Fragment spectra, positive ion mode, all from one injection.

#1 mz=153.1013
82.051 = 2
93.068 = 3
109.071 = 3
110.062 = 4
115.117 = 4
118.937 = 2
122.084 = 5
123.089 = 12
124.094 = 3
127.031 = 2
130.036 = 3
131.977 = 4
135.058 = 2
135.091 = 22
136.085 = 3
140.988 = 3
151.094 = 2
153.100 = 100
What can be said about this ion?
Likely formula C8H12N2O ([M+H]+, ion C8H13N2O+). A better scan would help confirm this. (p = 0.90). RT = 13.0 min.
Ranked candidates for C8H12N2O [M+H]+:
  0.30 2-(3,6-dimethylpyrazin-2-yl)ethanol, Cc1cnc(C)c(CCO)n1
  0.06 2-(5,6-dimethylpyrazin-2-yl)ethanol, Cc1ncc(CCO)nc1C
  0.05 Cc1cnc(CCO)c(C)n1 (in silico)
  0.59 other
Annotated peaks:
  93.068 C7H9+ loss of CH4N2O
  123.089 C7H11N2+ loss of CH2O
  135.091 C8H11N2+ loss of H2O

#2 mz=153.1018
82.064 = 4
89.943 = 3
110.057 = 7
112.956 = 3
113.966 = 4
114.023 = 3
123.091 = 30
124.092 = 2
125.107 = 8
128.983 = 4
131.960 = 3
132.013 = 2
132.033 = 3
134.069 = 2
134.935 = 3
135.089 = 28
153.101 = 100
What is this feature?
Likely formula C8H12N2O ([M+H]+, ion C8H13N2O+). RT = 13.0 min

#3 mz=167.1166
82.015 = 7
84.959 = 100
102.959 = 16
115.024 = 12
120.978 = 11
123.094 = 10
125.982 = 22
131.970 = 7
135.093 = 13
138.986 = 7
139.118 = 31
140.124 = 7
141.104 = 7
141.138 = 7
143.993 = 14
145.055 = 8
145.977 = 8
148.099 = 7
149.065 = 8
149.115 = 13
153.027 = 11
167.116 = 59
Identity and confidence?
Tentative composition C9H15N2O+. A better scan would help confirm this. Some main peaks are unassigned, so the spectrum may be mixed. RT = 12.8 min

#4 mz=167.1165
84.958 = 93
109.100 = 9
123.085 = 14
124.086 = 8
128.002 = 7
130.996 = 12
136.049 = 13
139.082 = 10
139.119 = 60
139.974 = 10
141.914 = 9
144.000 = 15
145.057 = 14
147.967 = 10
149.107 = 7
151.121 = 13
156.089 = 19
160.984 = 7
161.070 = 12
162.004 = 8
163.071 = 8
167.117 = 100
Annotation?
Tentative composition C9H15N2O+. A better scan would help confirm this. Some main peaks are unassigned, so the spectrum may be mixed. RT = 12.8 min

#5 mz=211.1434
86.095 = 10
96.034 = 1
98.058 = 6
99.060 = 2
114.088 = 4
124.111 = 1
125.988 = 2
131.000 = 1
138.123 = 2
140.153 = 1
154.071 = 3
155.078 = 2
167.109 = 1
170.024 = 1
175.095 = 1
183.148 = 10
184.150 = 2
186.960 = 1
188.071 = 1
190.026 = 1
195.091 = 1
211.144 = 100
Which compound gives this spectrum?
Tentatively Cyclo(proline-leucine), CC(C)CC1NC(=O)C2CCCN2C1=O or a related isomer (C11H18N2O2, [M+H]+). Class: Carboxylic acids and derivatives. (p = 0.57). RT = 12.9 min.
Ranked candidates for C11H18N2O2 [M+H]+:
  0.57 Cyclo(proline-leucine), CC(C)CC1NC(=O)C2CCCN2C1=O
  0.14 CCCCC1NC(=O)C2CCCN2C1=O
  0.29 other
Annotated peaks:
  86.095 C5H12N+
  98.058 C5H8NO+
  124.111 C8H14N+ loss of C3H5NO2
  183.148 C10H19N2O+ loss of CO
  211.144 precursor

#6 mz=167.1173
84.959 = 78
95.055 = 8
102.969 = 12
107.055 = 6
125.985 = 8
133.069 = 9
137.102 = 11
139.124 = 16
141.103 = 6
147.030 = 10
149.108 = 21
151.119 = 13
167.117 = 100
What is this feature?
Tentative composition C9H15N2O+. A better scan would help confirm this. RT = 13.0 min

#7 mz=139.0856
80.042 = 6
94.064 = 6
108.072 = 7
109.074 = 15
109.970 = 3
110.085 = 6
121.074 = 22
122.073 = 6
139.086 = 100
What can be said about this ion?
Likely formula C7H10N2O ([M+H]+, ion C7H11N2O+). A better scan would help confirm this. (p = 0.79). RT = 12.7 min.
Annotated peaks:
  94.064 C6H8N+ loss of CH3NO
  109.074 C6H9N2+ loss of CH2O
  121.074 C7H9N2+ loss of H2O
  139.086 precursor

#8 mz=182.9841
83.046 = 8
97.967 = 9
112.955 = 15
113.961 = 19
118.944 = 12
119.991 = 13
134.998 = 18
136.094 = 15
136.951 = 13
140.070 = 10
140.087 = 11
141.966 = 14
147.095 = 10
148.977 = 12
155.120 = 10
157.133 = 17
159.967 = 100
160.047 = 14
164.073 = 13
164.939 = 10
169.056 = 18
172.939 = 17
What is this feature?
Reads as inorganic or metal-containing ion. A better scan would help confirm this. (p = 0.78). RT = 12.6 min

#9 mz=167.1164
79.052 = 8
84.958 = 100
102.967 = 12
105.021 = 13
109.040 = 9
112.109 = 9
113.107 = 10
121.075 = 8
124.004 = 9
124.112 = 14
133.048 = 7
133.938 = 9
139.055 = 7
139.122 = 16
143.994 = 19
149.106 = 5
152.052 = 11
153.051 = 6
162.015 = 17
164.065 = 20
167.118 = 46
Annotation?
Tentative composition C9H15N2O+. A better scan would help confirm this. Some main peaks are unassigned, so the spectrum may be mixed. RT = 12.7 min

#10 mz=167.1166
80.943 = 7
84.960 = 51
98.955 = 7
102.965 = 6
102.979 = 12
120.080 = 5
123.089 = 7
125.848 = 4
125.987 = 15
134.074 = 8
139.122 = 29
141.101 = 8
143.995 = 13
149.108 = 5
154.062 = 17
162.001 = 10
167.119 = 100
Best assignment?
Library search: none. No confident formula. By mass alone: 139.122 C8H15N2+, 120.080 C8H10N+. RT = 12.9 min

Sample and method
Organism or sample type: Escherichia coli
Acquired on: maXis 4G
Extract: solid-phase extraction, methanol eluate
Medium: tryptic soy broth
Material: culture supernatant
Data set: AMG Bloom Attack
